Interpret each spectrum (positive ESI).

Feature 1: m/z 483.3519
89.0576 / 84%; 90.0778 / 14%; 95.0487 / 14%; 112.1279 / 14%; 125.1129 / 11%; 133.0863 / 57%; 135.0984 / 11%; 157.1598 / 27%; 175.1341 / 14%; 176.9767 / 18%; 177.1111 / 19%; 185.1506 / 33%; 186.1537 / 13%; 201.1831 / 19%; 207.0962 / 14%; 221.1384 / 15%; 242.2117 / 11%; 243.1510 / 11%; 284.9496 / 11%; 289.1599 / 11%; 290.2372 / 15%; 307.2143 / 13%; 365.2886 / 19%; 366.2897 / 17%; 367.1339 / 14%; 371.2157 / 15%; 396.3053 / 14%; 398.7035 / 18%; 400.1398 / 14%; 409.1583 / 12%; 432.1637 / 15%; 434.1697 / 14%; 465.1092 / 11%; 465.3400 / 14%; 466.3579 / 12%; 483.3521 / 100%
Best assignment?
Ion formula probably C24H51O9+. Some main peaks are unassigned, so the spectrum may be mixed. Retention 7.2 min.

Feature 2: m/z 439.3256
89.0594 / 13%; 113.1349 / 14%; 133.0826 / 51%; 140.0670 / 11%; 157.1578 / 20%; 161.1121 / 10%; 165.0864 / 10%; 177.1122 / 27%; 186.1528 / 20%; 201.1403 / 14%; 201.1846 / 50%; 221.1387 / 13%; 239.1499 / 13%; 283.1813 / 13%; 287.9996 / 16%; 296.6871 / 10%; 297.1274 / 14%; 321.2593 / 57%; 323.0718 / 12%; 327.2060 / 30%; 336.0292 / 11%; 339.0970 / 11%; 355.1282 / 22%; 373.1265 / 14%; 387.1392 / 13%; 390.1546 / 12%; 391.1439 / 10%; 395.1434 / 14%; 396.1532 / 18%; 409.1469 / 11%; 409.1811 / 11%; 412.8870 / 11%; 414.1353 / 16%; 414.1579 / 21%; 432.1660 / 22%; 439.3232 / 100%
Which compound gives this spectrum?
Ion formula probably C22H47O8+. Some main peaks are unassigned, so the spectrum may be mixed. Retention 7.1 min.

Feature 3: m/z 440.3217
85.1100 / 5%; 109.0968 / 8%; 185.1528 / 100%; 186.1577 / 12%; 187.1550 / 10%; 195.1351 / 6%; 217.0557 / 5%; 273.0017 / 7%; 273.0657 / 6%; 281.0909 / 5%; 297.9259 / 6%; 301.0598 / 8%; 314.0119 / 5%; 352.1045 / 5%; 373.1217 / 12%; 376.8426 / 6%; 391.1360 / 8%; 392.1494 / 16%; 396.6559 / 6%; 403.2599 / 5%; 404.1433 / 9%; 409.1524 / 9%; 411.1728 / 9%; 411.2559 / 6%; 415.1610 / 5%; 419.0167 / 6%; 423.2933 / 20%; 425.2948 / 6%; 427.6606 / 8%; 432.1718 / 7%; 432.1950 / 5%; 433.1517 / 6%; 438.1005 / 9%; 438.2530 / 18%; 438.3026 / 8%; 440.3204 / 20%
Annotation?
Losses from the precursor: NH3 to 423.2933. Formula: undetermined. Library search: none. Retention 7.2 min.

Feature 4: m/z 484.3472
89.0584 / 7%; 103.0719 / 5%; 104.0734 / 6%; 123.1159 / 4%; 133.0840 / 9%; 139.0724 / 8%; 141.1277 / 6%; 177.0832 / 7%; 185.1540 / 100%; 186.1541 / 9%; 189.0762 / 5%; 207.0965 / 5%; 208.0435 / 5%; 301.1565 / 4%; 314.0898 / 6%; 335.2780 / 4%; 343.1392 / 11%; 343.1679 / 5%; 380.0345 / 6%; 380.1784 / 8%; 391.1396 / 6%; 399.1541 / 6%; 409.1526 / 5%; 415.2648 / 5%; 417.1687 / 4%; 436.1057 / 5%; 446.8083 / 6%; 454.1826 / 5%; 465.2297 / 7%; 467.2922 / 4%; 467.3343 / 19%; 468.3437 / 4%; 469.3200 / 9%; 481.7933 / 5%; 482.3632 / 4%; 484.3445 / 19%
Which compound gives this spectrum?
Ion formula probably C23H50NO9+. The call may need more than this one scan. Retention 7.3 min.

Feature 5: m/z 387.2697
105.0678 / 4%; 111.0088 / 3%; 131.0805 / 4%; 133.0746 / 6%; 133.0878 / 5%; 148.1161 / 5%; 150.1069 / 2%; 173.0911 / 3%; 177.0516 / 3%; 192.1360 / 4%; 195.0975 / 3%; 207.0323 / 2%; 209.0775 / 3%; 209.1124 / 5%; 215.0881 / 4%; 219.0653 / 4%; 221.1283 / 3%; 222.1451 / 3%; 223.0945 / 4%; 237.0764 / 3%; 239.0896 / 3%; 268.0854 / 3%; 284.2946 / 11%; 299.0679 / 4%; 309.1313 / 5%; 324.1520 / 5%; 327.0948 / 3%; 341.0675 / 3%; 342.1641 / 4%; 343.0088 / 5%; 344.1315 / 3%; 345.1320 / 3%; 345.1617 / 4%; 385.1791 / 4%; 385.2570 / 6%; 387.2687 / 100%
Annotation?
By mass alone: 173.0911 C7H13N2O3+, 133.0746 C8H9N2+, 131.0805 C5H11N2O2+. Formula: undetermined. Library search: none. Retention 7.3 min.

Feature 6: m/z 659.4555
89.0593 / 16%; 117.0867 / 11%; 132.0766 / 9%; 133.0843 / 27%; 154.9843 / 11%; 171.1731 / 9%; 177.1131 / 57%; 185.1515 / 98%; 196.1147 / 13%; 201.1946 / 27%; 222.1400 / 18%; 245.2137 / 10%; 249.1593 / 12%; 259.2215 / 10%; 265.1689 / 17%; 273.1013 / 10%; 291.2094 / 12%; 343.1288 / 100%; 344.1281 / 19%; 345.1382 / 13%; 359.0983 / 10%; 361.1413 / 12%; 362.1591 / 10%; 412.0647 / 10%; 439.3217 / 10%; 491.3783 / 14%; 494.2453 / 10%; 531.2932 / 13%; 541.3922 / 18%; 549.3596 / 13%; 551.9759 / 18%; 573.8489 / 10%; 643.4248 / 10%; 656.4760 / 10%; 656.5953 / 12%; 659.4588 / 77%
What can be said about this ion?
By mass alone: 171.1731 C11H23O+, 89.0593 C4H9O2+. Formula: undetermined. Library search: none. Retention 7.3 min.

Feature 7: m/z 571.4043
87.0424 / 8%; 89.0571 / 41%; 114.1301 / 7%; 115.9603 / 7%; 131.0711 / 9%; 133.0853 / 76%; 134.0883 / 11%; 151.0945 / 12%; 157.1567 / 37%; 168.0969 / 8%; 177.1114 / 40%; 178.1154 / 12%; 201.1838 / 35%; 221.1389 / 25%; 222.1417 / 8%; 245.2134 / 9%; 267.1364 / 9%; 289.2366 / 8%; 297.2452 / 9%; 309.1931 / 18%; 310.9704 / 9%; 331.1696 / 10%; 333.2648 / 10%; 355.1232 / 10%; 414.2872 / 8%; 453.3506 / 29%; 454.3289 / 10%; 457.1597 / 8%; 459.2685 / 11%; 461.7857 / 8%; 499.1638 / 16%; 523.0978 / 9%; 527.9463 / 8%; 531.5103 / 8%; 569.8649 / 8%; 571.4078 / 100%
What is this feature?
By mass alone: 133.0853 C6H13O3+. Formula: undetermined. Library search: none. Retention 7.2 min.

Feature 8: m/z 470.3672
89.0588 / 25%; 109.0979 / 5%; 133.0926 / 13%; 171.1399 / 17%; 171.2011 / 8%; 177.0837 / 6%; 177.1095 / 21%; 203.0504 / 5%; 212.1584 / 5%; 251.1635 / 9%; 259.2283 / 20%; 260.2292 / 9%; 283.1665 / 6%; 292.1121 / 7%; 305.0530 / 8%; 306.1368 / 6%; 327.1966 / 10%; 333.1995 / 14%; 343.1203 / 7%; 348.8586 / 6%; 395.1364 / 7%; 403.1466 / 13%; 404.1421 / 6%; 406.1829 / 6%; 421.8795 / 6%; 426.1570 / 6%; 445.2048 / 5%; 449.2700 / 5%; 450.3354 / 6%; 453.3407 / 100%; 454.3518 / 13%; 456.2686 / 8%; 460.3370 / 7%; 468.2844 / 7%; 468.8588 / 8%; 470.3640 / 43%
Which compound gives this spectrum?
By mass alone: 89.0588 C4H9O2+. Formula: undetermined. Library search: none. Retention 7.3 min.

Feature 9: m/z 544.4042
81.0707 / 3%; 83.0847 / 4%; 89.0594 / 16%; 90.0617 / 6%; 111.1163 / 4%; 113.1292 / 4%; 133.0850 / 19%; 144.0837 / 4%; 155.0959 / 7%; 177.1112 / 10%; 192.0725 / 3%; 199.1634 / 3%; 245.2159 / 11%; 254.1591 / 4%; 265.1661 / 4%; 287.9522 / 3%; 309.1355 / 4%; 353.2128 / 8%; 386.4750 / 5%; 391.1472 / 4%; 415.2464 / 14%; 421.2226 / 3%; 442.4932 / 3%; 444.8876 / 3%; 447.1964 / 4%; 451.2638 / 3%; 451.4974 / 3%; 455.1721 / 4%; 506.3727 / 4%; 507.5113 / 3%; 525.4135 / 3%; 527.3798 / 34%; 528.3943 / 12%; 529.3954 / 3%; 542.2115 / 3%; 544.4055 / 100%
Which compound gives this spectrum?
By mass alone: 133.0850 C6H13O3+, 111.1163 C8H15+, 89.0594 C4H9O2+, 83.0847 C6H11+. Formula: undetermined. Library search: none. Retention 7.2 min.

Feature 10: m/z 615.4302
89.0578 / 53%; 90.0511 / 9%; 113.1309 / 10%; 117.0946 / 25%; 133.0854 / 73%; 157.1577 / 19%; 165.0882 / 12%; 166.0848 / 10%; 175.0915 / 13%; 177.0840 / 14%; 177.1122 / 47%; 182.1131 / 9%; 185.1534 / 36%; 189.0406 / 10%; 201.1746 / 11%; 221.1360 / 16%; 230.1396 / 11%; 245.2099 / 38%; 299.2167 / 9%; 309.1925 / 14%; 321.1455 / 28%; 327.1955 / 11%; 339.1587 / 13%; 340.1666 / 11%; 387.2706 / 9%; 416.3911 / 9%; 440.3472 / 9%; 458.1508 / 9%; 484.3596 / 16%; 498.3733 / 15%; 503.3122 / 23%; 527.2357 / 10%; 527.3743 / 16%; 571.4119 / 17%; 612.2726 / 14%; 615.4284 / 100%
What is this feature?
By mass alone: 157.1577 C10H21O+, 133.0854 C6H13O3+. Formula: undetermined. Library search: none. Retention 7.3 min.

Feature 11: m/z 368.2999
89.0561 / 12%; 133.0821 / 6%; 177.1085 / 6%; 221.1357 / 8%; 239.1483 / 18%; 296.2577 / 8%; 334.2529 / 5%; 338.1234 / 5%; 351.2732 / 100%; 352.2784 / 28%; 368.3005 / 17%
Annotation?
Formula: undetermined. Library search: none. Retention 7.0 min.

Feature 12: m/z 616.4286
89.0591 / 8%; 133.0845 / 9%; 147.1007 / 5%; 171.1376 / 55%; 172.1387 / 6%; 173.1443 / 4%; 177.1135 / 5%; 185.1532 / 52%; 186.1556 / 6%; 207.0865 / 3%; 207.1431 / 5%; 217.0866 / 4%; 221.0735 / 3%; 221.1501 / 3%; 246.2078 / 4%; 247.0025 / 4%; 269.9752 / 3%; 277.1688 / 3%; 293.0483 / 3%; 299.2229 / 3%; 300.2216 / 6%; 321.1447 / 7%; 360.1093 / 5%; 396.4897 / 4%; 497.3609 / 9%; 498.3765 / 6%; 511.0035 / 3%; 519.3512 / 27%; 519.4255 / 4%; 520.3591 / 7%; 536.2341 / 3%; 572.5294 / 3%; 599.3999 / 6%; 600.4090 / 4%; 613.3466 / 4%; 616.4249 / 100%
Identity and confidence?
Losses from the precursor: NH3 to 599.3999. By mass alone: 147.1007 C7H15O3+, 89.0591 C4H9O2+. Formula: undetermined. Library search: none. Retention 7.4 min.

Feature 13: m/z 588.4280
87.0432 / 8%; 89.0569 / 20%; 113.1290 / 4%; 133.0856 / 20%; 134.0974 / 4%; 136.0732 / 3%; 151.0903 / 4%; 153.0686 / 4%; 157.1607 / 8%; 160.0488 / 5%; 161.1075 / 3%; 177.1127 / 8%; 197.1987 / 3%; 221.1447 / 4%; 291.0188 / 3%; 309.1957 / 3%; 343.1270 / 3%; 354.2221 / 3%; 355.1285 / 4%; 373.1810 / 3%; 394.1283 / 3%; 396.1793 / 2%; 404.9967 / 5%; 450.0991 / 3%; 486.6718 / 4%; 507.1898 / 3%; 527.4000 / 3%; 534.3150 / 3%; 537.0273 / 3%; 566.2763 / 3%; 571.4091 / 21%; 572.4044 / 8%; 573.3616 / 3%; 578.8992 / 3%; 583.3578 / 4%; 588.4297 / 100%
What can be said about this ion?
By mass alone: 160.0488 C8H6N3O+, 133.0856 C6H13O3+, 87.0432 C4H7O2+. Formula: undetermined. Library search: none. Retention 7.2 min.

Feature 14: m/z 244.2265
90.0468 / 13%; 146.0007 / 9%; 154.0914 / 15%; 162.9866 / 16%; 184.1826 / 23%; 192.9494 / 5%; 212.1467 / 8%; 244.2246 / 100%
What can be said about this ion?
Ion formula probably C14H30NO2+. Retention 7.3 min.

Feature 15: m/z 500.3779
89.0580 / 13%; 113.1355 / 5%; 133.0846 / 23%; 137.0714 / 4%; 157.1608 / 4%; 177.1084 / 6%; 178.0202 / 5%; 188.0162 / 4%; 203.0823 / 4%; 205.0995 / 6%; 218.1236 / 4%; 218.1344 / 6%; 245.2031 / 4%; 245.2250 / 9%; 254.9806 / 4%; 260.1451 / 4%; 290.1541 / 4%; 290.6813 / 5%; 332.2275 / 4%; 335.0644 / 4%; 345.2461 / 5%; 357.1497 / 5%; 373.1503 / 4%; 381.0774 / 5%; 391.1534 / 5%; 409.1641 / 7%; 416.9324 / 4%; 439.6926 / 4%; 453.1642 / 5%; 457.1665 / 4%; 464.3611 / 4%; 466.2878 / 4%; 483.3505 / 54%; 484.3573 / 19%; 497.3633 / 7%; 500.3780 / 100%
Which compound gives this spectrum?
Ion formula probably C24H54NO9+. Another ion of the same compound would help confirm this. Retention 7.1 min.
Peaks:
  133.0846 C6H13O3+
  245.2250 C18H29+
  483.3505 C24H51O9+
  500.3780 C24H54NO9+ precursor

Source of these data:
Instrument: maXis
Run type: blank
Method: maXis
Project: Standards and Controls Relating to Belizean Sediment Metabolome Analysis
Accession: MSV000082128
